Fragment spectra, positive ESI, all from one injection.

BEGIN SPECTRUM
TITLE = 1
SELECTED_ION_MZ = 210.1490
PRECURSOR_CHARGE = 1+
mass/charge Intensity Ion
210.1488 1000 C12H20NO2+ (precursor)
168.1016 75 C9H14NO2+ (C3H6 lost)
168.0768 34
167.0941 192 C9H13NO2+•
166.1592 42 C11H20N+ (CO2 lost)
154.0864 17 C8H12NO2+ (C4H8 lost)
152.0706 238 C8H10NO2+ (C4H10 lost)
148.1115 8
139.0989 24
124.1124 8
124.0753 14 C7H10NO+ (C5H10O lost)
117.1032 8
111.0679 8
110.0962 12 C7H12N+
86.0963 21 C5H12N+
84.0809 151 C5H10N+
82.0653 11 C5H8N+
69.0701 8
END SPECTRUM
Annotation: Likely formula C12H19NO2 ([M+H]+, ion C12H20NO2+). tR 8.4 min.

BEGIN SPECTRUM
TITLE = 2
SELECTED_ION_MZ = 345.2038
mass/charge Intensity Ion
345.2037 1000 C19H30NaO4+ (precursor)
310.2458 66
278.2194 194
142.1311 71
141.1275 124 C9H17O+
126.0995 59
125.0958 83 C8H13O+
119.0854 52 C9H11+
109.1010 55 C8H13+
107.0857 53 C8H11+
95.0859 58 C7H11+
93.0698 63 C7H9+
81.0700 112 C6H9+
72.0892 55
71.0858 134 C5H11+
69.0702 60 C5H9+
67.0546 58 C5H7+
57.0703 147 C4H9+
END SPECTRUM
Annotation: Ion formula C19H30NaO4+; adduct and structure open. Another ion of the same compound would help confirm this. tR 7.5 min.

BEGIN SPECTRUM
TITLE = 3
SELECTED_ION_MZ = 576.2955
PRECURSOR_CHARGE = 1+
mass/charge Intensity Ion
576.2956 53 C34H42NO7+ (precursor)
506.1298 13
349.1282 17
348.1231 1000 C21H18NO4+
334.1071 185 C20H16NO4+
333.1010 154
332.0905 78
319.0875 19
318.0783 20
304.0963 43 C19H14NO3+
189.9521 13
171.0293 14
129.8994 13
121.1022 14
77.0057 11
END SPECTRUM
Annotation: Tentative composition C34H42NO7+. tR 7.5 min.

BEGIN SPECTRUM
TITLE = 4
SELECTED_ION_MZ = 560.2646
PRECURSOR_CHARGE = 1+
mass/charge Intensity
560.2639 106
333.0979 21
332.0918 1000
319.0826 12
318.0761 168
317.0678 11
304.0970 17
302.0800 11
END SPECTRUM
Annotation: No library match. Ranked ion formulas (unconfirmed): C33H38NO7+ (89% of fragment height). If right, neutral C33H37NO7, [M+H]+. Under C33H38NO7+: assigned ions: 332.0918 C20H14NO4+, 318.0761 C19H12NO4+. tR 7.4 min.

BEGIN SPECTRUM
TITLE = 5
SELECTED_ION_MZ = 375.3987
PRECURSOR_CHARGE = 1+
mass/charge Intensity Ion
375.3970 289 C27H51+ (precursor)
179.1797 59 C13H23+
165.1641 94 C12H21+
151.1481 128 C11H19+
137.1326 112 C10H17+
123.1167 278 C9H15+
111.1168 156 C8H15+
109.1012 608 C8H13+
97.1014 328 C7H13+
95.0855 1000 C7H11+
91.8642 52
83.0857 247 C6H11+
81.0700 930 C6H9+
71.0859 97 C5H11+
69.0703 241 C5H9+
67.0546 732 C5H7+
57.0703 129 C4H9+
55.0547 83 C4H7+
END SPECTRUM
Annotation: Tentative composition C27H51+. tR 9.5 min.

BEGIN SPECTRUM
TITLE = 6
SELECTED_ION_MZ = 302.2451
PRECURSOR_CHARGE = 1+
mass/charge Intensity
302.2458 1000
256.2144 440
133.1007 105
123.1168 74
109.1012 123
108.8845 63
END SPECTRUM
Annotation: Ion formula C18H33NNaO+; adduct and structure open. Another ion of the same compound would help confirm this. tR 7.4 min.

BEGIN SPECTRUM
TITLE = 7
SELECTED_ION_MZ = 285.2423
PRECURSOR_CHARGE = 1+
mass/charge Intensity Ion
235.2058 500 C16H27O+ (CH6O2 lost)
217.1951 658 C16H25+ (CH8O3 lost)
161.1322 307
147.1169 314
135.1167 531
133.1012 307
121.1012 554
111.1168 346 C8H15+
109.1012 403 C8H13+
107.0855 268 C8H11+
97.1011 752 C7H13+
95.0855 783 C7H11+
93.0699 211 C7H9+
83.0856 599 C6H11+
81.0700 746 C6H9+
69.0702 1000 C5H9+
67.0547 318 C5H7+
55.0547 323 C4H7+
END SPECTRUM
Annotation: Ion formula C17H33O3+; adduct and structure open. Likely class: Fatty Acyls. tR 9.3 min.

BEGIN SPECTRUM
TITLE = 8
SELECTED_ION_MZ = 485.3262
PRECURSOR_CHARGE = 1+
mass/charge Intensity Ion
485.3227 437 C28H46NaO5+ (precursor)
353.1549 19
321.2778 23
315.3358 18
305.2816 206 C19H38NaO+
221.0432 26
203.0314 1000 C9H8NaO4+
187.0375 21
115.8372 20
95.0855 27
END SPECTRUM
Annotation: Tentative composition C28H46NaO5+. tR 8.0 min.

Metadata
Source given for the study: environmental samples
Instrument: Q Exactive
Run details: method: C18 reversed-phase, positive mode, Q Exactive DDA
Project: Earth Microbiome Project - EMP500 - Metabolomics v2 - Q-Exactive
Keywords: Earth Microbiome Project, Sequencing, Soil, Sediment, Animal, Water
